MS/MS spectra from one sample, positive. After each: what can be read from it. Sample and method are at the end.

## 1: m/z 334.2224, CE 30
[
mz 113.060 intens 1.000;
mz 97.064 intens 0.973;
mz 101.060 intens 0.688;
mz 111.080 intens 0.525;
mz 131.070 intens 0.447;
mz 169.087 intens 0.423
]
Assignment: C16H32NO6+; most likely C16H28O6 as [M+NH4]+. No structure assigned. Confidence 0.75. The spectrum may be mixed. It comes off at 8.1 min.
Assigned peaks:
- 97.064 C6H9O+
- 101.060 C5H9O2+
- 111.080 C7H11O+
- 113.060 C6H9O2+
- 131.070 C6H11O3+

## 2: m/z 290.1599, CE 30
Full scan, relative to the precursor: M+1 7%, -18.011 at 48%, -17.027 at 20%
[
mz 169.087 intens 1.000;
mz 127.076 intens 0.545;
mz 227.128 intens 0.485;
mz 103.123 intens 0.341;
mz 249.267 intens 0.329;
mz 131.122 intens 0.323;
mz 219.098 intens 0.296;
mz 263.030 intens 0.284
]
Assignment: Ion formula C13H24NO6+; adduct and structure open. This scan alone may not settle the call. Confidence 0.96. It comes off at 8.1 min.
Assigned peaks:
- 127.076 C7H11O2+
- 169.087 C9H13O3+
- 227.128 C12H19O4+

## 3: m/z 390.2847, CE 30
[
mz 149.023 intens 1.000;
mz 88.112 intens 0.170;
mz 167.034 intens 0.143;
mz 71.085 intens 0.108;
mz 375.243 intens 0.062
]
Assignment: Low-mass fragments fit 88.112 C5H14N+, 71.085 C5H11+. The spectrum may be mixed. It comes off at 8.1 min.

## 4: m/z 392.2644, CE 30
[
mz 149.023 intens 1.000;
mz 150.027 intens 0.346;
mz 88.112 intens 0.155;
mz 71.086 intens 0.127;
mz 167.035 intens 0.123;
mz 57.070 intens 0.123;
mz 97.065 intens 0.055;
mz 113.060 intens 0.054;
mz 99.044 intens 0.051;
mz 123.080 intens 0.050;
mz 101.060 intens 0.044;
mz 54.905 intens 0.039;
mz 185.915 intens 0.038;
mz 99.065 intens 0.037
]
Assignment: Ion formula probably C19H38NO7+. This ion alone may not settle the call. Confidence 0.80. The spectrum may be mixed. It comes off at 8.1 min.
Assigned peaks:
- 57.070 C4H9+
- 71.086 C5H11+
- 88.112 C5H14N+
- 97.065 C6H9O+
- 99.044 C5H7O2+
- 101.060 C5H9O2+
- 113.060 C6H9O2+
- 123.080 C8H11O+
- 149.023 C8H5O3+

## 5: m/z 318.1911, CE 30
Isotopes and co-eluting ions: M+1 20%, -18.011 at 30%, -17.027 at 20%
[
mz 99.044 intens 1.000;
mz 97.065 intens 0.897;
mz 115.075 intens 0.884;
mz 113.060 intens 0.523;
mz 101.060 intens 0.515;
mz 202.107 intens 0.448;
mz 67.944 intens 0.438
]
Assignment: Ion formula probably C15H28NO6+. Confidence 0.87. It comes off at 8.1 min.
Assigned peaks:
- 97.065 C6H9O+
- 99.044 C5H7O2+
- 101.060 C5H9O2+
- 113.060 C6H9O2+
- 115.075 C6H11O2+
- 202.107 C9H16NO4+

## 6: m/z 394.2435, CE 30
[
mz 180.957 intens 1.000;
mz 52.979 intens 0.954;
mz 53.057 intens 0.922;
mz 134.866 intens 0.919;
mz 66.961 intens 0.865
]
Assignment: Ion formula probably C18H36NO8+. This ion alone may not settle the call. Some main peaks are unassigned, so the spectrum may be mixed. The spectrum may be mixed. It comes off at 8.1 min.

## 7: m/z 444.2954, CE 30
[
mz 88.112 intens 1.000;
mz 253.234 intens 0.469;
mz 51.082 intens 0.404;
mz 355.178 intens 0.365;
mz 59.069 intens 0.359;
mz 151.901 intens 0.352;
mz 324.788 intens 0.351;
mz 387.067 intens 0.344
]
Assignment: Ion formula probably C23H42NO7+. This scan alone may not settle the call. Some main peaks are unassigned, so the spectrum may be mixed. The spectrum may be mixed. It comes off at 8.1 min.

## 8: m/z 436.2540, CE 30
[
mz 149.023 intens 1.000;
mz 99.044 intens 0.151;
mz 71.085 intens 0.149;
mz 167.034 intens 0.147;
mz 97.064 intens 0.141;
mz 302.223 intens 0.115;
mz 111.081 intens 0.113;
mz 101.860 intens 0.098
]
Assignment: Low-mass fragments fit 111.081 C7H11O+, 99.044 C5H7O2+, 97.064 C6H9O+, 71.085 C5H11+. The spectrum may be mixed. It comes off at 8.1 min.

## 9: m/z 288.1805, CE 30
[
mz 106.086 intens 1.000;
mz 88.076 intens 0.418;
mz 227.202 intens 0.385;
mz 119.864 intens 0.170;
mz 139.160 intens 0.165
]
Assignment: Ion formula C14H26NO5+; adduct and structure open. This scan alone may not settle the call. Confidence 0.96. The spectrum may be mixed. It comes off at 8.1 min.
Assigned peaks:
- 88.076 C4H10NO+
- 106.086 C4H12NO2+

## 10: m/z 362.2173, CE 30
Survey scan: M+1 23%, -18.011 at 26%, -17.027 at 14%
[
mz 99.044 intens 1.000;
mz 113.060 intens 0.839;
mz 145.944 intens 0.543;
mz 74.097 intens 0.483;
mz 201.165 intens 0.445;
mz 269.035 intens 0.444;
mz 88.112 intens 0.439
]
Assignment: Ion formula probably C17H32NO7+. This scan alone may not settle the call. Confidence 0.77. It comes off at 8.1 min.
Assigned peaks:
- 99.044 C5H7O2+
- 113.060 C6H9O2+

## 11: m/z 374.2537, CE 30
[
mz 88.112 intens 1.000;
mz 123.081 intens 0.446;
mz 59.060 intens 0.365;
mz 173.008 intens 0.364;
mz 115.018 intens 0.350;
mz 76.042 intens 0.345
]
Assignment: Ion formula probably C19H36NO6+. This scan alone may not settle the call. Confidence 0.88. The spectrum may be mixed. It comes off at 8.1 min.
Assigned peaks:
- 88.112 C5H14N+
- 123.081 C8H11O+
- 173.008 C6H5O6+

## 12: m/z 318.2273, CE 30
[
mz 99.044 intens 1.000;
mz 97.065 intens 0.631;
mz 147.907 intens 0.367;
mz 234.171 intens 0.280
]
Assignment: Ion formula probably C16H32NO5+. Confidence 0.64. The spectrum may be mixed. It comes off at 8.1 min.
Assigned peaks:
- 97.065 C6H9O+
- 99.044 C5H7O2+

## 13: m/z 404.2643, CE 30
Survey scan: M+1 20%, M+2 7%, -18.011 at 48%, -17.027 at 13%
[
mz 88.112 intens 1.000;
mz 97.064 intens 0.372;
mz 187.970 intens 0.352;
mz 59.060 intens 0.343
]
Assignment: Ion formula probably C20H38NO7+. This ion alone may not settle the call. Confidence 0.75. It comes off at 8.1 min.
Assigned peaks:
- 88.112 C5H14N+
- 97.064 C6H9O+

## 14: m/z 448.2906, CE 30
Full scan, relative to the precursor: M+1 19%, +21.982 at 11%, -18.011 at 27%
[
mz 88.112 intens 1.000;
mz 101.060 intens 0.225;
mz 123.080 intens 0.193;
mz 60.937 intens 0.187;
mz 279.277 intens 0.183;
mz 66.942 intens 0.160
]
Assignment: Low-mass fragments fit 101.060 C5H9O2+, 88.112 C5H14N+. Tentative formulas, best first: C22H42NO8+, score 0.46. It comes off at 8.1 min.

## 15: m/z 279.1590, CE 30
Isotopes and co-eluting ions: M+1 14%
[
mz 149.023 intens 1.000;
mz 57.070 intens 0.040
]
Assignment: [M+H]+ of C16H22O4; a weak lead is Dibutyl phthalate, CCCCOC(=O)c1ccccc1C(=O)OCCCC or something close to it. Class: Benzene and substituted derivatives. Confidence 0.54. It comes off at 8.1 min.
Assigned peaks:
- 149.023 C8H5O3+
Possible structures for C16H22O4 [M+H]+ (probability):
- Dibutyl phthalate, CCCCOC(=O)c1ccccc1C(=O)OCCCC, p=0.32
- Diisobutyl phthalate, CC(C)COC(=O)c1ccccc1C(=O)OCC(C)C, p=0.08
- Octyl hydrogen phthalate, CCCCCCCCOC(=O)c1ccccc1C(=O)O, p=0.06
- not listed, p=0.54

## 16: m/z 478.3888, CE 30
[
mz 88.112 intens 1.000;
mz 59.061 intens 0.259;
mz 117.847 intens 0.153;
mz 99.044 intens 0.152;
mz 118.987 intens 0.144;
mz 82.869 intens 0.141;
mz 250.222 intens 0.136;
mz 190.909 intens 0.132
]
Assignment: Ion formula probably C29H52NO4+. This scan alone may not settle the call. Confidence 0.84. The spectrum may be mixed. It comes off at 8.1 min.
Assigned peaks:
- 88.112 C5H14N+
- 99.044 C5H7O2+

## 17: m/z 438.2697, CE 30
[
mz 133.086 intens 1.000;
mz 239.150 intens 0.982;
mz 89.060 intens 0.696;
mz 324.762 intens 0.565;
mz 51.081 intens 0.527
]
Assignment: Ion formula probably C20H40NO9+. This spectrum alone may not be enough to confirm it. The spectrum may be mixed. It comes off at 8.1 min.

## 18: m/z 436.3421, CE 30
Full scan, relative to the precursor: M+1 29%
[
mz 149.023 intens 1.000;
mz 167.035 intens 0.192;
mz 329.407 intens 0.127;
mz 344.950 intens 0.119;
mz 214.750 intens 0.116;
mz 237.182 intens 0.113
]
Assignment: Ion formula probably C26H46NO4+. Confidence 0.65. It comes off at 8.1 min.
Assigned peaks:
- 149.023 C8H5O3+
Possible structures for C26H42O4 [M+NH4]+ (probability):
- Dinonyl phthalate, CCCCCCCCCOC(=O)c1ccccc1C(=O)OCCCCCCCCC, p=0.12
- 2-octadecoxycarbonylbenzoic acid, CCCCCCCCCCCCCCCCCCOC(=O)c1ccccc1C(=O)O, p=0.03
- not listed, p=0.85

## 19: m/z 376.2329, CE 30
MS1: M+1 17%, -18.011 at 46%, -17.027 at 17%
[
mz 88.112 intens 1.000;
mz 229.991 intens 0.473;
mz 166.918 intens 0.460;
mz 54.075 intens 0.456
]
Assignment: Ion formula probably C18H34NO7+. This scan alone may not settle the call. Some main peaks are unassigned, so the spectrum may be mixed. It comes off at 8.1 min.

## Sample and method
Species: Caenorhabditis elegans
Instrument: Thermo Orbitrap ID-X Tribrid
Sample metadata: time: day 1 adult; method: positive mode lipidomics, C18; material: whole worms (day 1 adults); genotype: osm-8(dr170) mutant; medium: NGM plates with OP50, 51 mM NaCl; sample source: C.Elegans tissue
Title: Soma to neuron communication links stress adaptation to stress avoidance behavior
